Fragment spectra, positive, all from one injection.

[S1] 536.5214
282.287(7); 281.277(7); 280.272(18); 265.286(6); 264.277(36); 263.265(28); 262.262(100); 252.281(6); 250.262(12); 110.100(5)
Candidate ion formulas, none certain: C38H66N+ 0.41. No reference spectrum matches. Elutes at 13.5 min.

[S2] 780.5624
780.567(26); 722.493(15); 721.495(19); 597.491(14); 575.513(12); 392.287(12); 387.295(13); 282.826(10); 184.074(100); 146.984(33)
Tentatively the lipid PC 36:5 (C44H78NO8P, [M+H]+). A better scan would help confirm this. (p = 0.66). Elutes at 13.7 min.
Peak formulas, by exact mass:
  m/z 146.984 C4H4O4P+
  m/z 392.287 C20H43NO4P+

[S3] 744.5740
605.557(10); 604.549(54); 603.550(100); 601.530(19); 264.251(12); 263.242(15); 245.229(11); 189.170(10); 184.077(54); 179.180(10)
Precursor loses C2H8NO4P to 603.550. No formula scored well. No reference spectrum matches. Elutes at 13.6 min.

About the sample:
Source: Homo sapiens
Mass spectrometer: maXis
Material: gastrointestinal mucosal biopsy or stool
Method: aqueous extract, maXis
Title: Human dataset
